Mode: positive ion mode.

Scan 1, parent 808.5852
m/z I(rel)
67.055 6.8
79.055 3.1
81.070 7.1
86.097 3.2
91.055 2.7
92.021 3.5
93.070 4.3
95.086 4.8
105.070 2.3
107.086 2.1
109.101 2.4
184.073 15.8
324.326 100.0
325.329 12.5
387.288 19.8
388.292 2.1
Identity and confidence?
Ion formula probably C46H83NO8P+. Observed at 17.4 min.

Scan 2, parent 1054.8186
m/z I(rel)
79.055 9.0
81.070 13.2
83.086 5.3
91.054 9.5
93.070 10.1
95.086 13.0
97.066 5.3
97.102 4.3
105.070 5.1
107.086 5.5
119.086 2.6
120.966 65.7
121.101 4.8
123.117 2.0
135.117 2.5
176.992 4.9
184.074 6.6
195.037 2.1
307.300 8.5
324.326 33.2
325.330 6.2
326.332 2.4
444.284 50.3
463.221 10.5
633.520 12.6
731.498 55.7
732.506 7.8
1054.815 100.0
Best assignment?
By mass alone: 121.101 C9H13+, 107.086 C8H11+, 105.070 C8H9+, 97.102 C7H13+, 97.066 C6H9O+, 95.086 C7H11+, 93.070 C7H9+, 91.054 C7H7+, 83.086 C6H11+, 81.070 C6H9+, 79.055 C6H7+. Observed at 17.4 min.

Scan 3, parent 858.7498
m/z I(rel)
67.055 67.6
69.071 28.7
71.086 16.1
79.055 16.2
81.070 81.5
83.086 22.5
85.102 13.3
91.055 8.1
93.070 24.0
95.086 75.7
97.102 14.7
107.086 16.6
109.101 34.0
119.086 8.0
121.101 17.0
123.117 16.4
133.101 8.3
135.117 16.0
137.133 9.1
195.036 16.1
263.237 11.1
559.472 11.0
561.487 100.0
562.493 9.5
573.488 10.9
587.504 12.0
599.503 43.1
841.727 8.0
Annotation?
Ion formula C54H100NO6+; adduct and structure open. Class: Glycerolipids. Observed at 18.1 min.
Annotated peaks: 67.055 = C5H7+; 69.071 = C5H9+; 71.086 = C5H11+; 79.055 = C6H7+; 81.070 = C6H9+; 83.086 = C6H11+; 85.102 = C6H13+; 91.055 = C7H7+; 93.070 = C7H9+; 95.086 = C7H11+; 97.102 = C7H13+; 107.086 = C8H11+; 109.101 = C8H13+; 119.086 = C9H11+; 121.101 = C9H13+; 123.117 = C9H15+; 133.101 = C10H13+; 135.117 = C10H15+; 137.133 = C10H17+; 263.237 = C18H31O+; 559.472 = C36H63O4+; 573.488 = C37H65O4+; 587.504 = C38H67O4+; 599.503 = C39H67O4+

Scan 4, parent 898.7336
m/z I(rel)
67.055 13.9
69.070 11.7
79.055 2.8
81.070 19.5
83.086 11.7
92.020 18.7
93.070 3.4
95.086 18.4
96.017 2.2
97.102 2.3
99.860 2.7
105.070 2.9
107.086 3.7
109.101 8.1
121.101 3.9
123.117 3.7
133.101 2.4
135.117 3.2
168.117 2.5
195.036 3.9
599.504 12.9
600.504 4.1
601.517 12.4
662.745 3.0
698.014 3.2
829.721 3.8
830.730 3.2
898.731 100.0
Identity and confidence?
By mass alone: 135.117 C10H15+, 133.101 C10H13+, 123.117 C9H15+, 121.101 C9H13+, 109.101 C8H13+, 107.086 C8H11+, 105.070 C8H9+, 97.102 C7H13+, 95.086 C7H11+, 93.070 C7H9+, 83.086 C6H11+, 81.070 C6H9+, 79.055 C6H7+, 69.070 C5H9+, 67.055 C5H7+. Observed at 18.9 min.

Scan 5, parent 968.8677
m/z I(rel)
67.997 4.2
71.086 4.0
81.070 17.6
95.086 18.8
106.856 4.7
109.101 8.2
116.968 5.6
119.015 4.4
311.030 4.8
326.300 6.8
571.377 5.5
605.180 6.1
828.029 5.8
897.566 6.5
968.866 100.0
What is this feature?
By mass alone: 109.101 C8H13+, 95.086 C7H11+, 81.070 C6H9+, 71.086 C5H11+. Observed at 20.0 min.

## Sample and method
Species: Homo sapiens
Mass spectrometer: Q-Exactive MS
Study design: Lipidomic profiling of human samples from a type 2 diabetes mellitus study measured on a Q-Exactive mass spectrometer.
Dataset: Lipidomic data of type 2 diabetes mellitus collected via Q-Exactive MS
Tags: metabolomics
MassIVE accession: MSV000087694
